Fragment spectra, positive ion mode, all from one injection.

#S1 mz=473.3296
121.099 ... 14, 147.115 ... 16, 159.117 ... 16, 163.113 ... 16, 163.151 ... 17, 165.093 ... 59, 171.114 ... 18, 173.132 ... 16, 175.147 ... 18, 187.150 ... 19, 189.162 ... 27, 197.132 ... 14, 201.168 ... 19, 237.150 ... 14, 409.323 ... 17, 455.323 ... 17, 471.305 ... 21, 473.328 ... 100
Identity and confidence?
Small ions: 163.113 C11H15O+, 159.117 C12H15+. Formula: undetermined. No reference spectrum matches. Elutes at 8.1 min.

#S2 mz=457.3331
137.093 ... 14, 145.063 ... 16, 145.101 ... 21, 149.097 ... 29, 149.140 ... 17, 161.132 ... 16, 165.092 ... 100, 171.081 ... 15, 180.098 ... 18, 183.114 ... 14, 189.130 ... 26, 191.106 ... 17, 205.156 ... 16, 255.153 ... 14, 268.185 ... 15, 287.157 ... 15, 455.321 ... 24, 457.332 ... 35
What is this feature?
Tentative composition C29H45O4+. This scan alone may not settle the call. Much of the strong signal is not assigned to this ion. Elutes at 8.1 min.

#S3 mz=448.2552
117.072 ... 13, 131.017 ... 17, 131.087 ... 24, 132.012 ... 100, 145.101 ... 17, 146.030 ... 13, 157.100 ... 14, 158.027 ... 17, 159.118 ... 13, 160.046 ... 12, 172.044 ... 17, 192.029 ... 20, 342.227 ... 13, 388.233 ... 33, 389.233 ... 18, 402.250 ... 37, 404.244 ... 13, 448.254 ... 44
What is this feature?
Losses from the precursor: CH2O2 to 402.250, C2H4O2 to 388.233. Small ions: 159.118 C12H15+, 145.101 C11H13+. Formula: undetermined. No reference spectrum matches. Elutes at 8.3 min.

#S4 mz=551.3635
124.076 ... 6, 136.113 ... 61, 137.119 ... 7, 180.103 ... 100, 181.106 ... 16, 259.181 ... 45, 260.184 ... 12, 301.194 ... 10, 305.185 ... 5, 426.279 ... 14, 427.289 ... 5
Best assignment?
Small ions: 136.113 C9H14N+. Formula candidates: C32H47N4O4+ (score 0.12, explains 88%). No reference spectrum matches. Elutes at 8.3 min.

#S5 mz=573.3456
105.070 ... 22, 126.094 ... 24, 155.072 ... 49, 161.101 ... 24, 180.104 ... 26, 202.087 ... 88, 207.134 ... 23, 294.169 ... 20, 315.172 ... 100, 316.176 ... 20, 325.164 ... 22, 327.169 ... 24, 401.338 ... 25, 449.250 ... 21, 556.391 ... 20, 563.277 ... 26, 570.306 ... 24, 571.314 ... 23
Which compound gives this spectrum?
Small ions: 105.070 C8H9+. Formula: undetermined. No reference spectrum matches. Elutes at 8.4 min.

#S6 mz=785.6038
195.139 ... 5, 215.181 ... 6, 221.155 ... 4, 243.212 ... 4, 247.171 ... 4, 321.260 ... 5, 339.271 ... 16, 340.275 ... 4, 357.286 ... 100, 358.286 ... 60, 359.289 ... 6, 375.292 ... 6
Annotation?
The ion is C48H81O8+. Much of the strong signal is not assigned to this ion. Elutes at 8.4 min.

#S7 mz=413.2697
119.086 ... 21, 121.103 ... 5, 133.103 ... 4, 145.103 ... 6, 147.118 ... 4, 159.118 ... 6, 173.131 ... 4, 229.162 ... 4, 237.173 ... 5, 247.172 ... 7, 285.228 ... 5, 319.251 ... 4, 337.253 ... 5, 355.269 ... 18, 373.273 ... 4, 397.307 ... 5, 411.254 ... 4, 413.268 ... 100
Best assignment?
Likely formula C24H38O4 ([M+Na]+, ion C24H38NaO4+). (p = 0.81). Elutes at 8.5 min.
Chance of each structure for C24H38O4 [M+Na]+: 3a,7k-chenodeoxy-cholic-acid, CC(CCC(=O)O)C1CCC2C3C(=O)CC4CC(O)CCC4(C)C3CCC12C: 18% | 12-Ketolithocholic acid, CC(CCC(=O)O)C1CCC2C3CCC4CC(O)CCC4(C)C3CC(=O)C12C: 5% | Apocholic acid, CC(CCC(=O)O)C1CCC2=C3CCC4CC(O)CCC4(C)C3CC(O)C21C: 5% | 3alpha,12beta-Dihydroxy-5beta-chol-6-en-24-oic Acid, CC(CCC(=O)O)C1CCC2C3C=CC4CC(O)CCC4(C)C3CC(O)C12C: 4% | other: 68%
Peak assignments: 413.268 = precursor | 247.172 = C16H23O2+ | 159.118 = C12H15+ | 147.118 = C11H15+ | 145.103 = C11H13+ | 121.103 = C9H13+ | 119.086 = C9H11+

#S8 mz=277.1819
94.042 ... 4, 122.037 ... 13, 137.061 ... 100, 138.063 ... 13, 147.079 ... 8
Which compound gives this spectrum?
Likely formula C17H24O3 ([M+H]+, ion C17H25O3+). This scan alone may not settle the call. (p = 0.75). Elutes at 8.6 min.
Chance of each structure for C17H24O3 [M+H]+: 1-(3-hydroxy-4-methoxyphenyl)dec-3-en-5-one, CCCCCC(=O)C=CCCc1ccc(OC)c(O)c1: 6% | 1-(4-hydroxy-3-methoxyphenyl)dec-5-en-4-one, CCCCC=CC(=O)CCCc1ccc(O)c(OC)c1: 4% | other: 90%
Peak assignments: 137.061 = C8H9O2+ | 122.037 = C7H6O2+•

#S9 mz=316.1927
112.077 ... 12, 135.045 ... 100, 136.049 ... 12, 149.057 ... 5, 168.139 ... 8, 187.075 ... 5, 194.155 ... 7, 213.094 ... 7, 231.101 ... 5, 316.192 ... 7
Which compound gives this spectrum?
[M+H]+ of C19H25NO3, probably piperettine, O=C(CCCCC=Cc1ccc2c(c1)OCO2)N1CCCCC1. (p = 0.77). Elutes at 8.7 min.
Chance of each structure for C19H25NO3 [M+H]+: piperettine, O=C(CCCCC=Cc1ccc2c(c1)OCO2)N1CCCCC1: 77% | other: 23%
Peak assignments: 316.192 = precursor | 231.101 = C14H15O3+ (piece *C(=O)CCCCC=Cc1ccc2c(c1)OCO2) | 194.155 = C12H20NO+ (piece *C=CCCCCC(=O)N1CCCCC1) | 187.075 = C12H11O2+ | 168.139 = C10H18NO+ (piece *CCCCC(=O)N1CCCCC1) | 135.045 = C8H7O2+ | 112.077 = C6H10NO+ (piece *C(=O)N1CCCCC1)

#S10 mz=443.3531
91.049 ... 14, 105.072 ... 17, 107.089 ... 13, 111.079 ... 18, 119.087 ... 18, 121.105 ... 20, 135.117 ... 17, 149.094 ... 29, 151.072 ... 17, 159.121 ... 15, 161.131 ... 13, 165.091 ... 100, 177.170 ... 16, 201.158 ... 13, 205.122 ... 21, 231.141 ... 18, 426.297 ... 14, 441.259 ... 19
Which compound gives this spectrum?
Tentative composition C29H47O3+. This scan alone may not settle the call. Much of the strong signal is not assigned to this ion. Elutes at 8.8 min.

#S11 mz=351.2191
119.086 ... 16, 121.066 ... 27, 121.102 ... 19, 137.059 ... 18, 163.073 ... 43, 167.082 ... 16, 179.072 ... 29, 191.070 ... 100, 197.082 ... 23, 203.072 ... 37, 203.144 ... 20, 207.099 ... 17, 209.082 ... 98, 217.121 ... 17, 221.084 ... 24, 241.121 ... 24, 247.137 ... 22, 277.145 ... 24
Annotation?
Likely formula C20H30O5 ([M+H]+, ion C20H31O5+). Elutes at 8.8 min.

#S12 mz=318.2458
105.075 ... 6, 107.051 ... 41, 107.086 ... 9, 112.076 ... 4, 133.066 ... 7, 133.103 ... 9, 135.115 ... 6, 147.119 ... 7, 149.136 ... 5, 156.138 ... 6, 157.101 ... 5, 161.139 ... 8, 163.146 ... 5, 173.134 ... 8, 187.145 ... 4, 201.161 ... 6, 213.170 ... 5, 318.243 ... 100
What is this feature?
Likely formula C20H31NO2 ([M+H]+, ion C20H32NO2+). Elutes at 8.8 min.

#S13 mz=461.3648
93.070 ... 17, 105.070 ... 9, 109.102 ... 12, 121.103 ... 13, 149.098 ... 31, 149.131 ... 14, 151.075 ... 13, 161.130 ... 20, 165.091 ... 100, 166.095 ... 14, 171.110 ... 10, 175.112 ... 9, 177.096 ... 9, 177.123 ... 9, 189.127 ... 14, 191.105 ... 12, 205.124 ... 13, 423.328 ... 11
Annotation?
Tentative composition C29H49O4+. (p = 0.57). Elutes at 8.9 min.
Chance of each structure for C29H48O4 [M+H]+: 13'-carboxy-alpha-tocopherol, Cc1c(C)c2c(c(C)c1O)CCC(C)(CCCC(C)CCCC(C)CCCC(C)C(=O)O)O2: 39% | other: 61%
Peak assignments: 205.124 = C13H17O2+ | 189.127 = C13H17O+ | 175.112 = C12H15O+ | 165.091 = C10H13O2+ | 151.075 = C9H11O2+ | 149.098 = C10H13O+ | 121.103 = C9H13+ | 109.102 = C8H13+ | 105.070 = C8H9+ | 93.070 = C7H9+

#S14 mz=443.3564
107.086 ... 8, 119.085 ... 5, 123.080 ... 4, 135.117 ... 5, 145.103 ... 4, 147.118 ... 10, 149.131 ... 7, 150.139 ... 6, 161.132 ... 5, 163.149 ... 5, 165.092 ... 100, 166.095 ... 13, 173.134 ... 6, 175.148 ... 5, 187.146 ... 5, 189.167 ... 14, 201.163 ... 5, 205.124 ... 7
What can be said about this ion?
Tentative composition C29H47O3+. (p = 0.80). Elutes at 8.9 min.
Peak assignments: 205.124 = C13H17O2+ | 201.163 = C15H21+ | 175.148 = C13H19+ | 173.134 = C13H17+ | 165.092 = C10H13O2+ | 163.149 = C12H19+ | 161.132 = C12H17+ | 147.118 = C11H15+ | 145.103 = C11H13+ | 135.117 = C10H15+ | 123.080 = C8H11O+ | 119.085 = C9H11+ | 107.086 = C8H11+

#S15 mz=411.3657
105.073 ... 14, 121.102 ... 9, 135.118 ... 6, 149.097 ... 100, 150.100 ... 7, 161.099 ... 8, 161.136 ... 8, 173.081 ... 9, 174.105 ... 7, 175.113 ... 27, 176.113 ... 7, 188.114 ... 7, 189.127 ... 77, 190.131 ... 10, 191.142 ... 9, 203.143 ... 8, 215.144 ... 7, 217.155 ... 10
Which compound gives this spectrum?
Tentative composition C29H47O+. (p = 0.78). Elutes at 9.1 min.
Chance of each structure for C29H46O [M+H]+: CC(C)=CCCC(C)CCCC(C)=CCCC1(C)CCc2cc(C)c(C)c(C)c2O1: 15% | CC(C)CCCC(C)C1CCC2C3CCC4=CC(=O)C5(CC5)CC4(C)C3CCC12C: 4% | C=C1C(=O)CC2CCC3(C)C4CCC5(C)C(C(C)CCCC(C)C)CCC5C4CC123: 3% | other: 78%
Peak assignments: 215.144 = C15H19O+ | 203.143 = C14H19O+ | 189.127 = C13H17O+ | 175.113 = C12H15O+ | 149.097 = C10H13O+ | 135.118 = C10H15+ | 121.102 = C9H13+

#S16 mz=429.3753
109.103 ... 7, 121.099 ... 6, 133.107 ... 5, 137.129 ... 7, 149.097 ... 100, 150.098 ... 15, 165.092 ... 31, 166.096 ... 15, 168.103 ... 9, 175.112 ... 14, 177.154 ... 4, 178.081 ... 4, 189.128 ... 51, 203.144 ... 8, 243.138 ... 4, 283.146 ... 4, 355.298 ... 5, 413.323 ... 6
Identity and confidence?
Tentative composition C29H49O2+. (p = 0.89). Elutes at 9.1 min.
Peak assignments: 203.144 = C14H19O+ | 189.128 = C13H17O+ | 175.112 = C12H15O+ | 165.092 = C10H13O2+ | 149.097 = C10H13O+

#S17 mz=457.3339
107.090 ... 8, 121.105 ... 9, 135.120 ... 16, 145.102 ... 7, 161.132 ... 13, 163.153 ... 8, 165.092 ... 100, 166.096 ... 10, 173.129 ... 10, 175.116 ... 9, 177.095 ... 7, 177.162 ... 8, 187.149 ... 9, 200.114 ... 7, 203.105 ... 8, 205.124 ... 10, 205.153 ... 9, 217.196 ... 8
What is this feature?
Tentative composition C29H45O4+. (p = 0.82). Elutes at 9.2 min.
Chance of each structure for C29H44O4 [M+H]+: CC(=CCCC(C)=CCCC1(C)CCc2c(C)c(O)c(C)c(C)c2O1)CCC=C(CO)CO: 39% | other: 61%
Peak assignments: 217.196 = C16H25+ | 205.124 = C13H17O2+ | 187.149 = C14H19+ | 165.092 = C10H13O2+ | 161.132 = C12H17+ | 145.102 = C11H13+

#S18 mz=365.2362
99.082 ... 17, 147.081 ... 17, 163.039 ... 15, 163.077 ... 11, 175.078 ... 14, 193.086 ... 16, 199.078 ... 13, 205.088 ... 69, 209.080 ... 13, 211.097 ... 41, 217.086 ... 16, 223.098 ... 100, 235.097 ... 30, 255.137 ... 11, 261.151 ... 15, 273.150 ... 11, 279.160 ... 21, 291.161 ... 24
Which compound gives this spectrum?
Likely formula C21H32O5 ([M+H]+, ion C21H33O5+). (p = 0.86). Elutes at 9.3 min.
Chance of each structure for C21H32O5 [M+H]+: CC(C)=CCC1=C(O)C(O)(CCC(C)C)C(=O)C(C(=O)CC(C)C)=C1O: 28% | CC(C)=CCC(O)C1(O)C(O)=C(C(=O)CC(C)C)C(=O)C1CC=C(C)C: 18% | CCC(C)C(=O)C1C(=O)C(CC=C(C)C)C(O)C(O)(CC=C(C)C)C1=O: 4% | other: 50%
Peak assignments: 291.161 = C17H23O4+ (loss of C4H10O) | 279.160 = C16H23O4+ (loss of C5H10O) | 235.097 = C13H15O4+ | 223.098 = C12H15O4+ | 211.097 = C11H15O4+ | 205.088 = C12H13O3+ | 193.086 = C11H13O3+ | 147.081 = C10H11O+

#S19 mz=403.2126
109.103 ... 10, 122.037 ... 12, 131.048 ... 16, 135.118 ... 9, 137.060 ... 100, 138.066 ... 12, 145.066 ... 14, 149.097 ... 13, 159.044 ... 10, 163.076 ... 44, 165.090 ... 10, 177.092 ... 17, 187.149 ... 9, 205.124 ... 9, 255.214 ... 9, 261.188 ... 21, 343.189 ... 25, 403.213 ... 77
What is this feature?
Losses from the precursor: C2H4O2 to 343.189. Small ions: 135.118 C10H15+. Formula: undetermined. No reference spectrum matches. Elutes at 9.3 min.

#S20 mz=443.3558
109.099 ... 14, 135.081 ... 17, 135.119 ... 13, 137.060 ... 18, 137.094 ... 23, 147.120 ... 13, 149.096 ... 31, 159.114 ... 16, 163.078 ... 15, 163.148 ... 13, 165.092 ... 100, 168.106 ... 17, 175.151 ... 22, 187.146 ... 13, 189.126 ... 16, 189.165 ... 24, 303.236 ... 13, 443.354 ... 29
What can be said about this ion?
The ion is C29H47O3+. Elutes at 9.4 min.

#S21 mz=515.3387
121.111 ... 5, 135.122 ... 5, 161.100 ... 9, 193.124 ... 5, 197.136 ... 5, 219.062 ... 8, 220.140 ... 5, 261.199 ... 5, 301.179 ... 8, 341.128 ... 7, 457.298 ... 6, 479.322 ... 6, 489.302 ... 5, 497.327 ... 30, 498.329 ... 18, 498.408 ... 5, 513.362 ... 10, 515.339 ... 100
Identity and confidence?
Tentative composition C29H48NaO6+. Elutes at 9.4 min.

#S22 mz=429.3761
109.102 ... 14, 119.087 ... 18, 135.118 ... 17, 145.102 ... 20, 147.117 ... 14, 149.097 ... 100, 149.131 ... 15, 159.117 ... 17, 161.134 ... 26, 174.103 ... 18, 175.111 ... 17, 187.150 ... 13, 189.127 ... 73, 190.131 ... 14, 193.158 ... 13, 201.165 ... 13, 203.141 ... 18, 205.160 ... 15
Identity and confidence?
Tentative composition C29H49O2+. (p = 0.78). Elutes at 9.4 min.
Peak assignments: 205.160 = C14H21O+ | 201.165 = C15H21+ | 189.127 = C13H17O+ | 187.150 = C14H19+ | 161.134 = C12H17+ | 159.117 = C12H15+ | 149.097 = C10H13O+ | 147.117 = C11H15+ | 145.102 = C11H13+ | 135.118 = C10H15+ | 109.102 = C8H13+

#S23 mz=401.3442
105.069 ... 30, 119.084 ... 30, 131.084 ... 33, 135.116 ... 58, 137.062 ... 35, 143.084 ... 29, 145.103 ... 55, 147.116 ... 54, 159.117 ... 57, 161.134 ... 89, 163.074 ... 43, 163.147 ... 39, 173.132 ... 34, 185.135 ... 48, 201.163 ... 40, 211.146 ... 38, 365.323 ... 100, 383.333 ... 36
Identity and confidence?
The ion is C27H45O2+. This scan alone may not settle the call. Elutes at 9.5 min.

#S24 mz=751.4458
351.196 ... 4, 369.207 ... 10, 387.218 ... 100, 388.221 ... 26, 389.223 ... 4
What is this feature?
Tentative composition C42H64NaO10+. (p = 0.62). Elutes at 9.5 min.

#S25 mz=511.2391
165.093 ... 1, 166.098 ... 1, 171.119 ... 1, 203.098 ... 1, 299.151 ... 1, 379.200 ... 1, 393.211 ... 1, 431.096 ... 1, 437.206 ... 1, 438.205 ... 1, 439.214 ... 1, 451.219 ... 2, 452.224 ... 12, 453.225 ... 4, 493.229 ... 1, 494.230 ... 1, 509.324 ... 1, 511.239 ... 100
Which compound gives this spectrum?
Losses from the precursor: H2O to 493.229, C2H4O2 to 451.219. Small ions: 166.098 C8H12N3O+. Formula: undetermined. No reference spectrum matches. Elutes at 9.5 min.

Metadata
Sample origin: Homo sapiens
Mass spectrometer: maXis
Study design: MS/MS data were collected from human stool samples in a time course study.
Run details: method: maXis instrument, MS/MS; material: stool
Study: Human Stool Study from Human Stool
Repository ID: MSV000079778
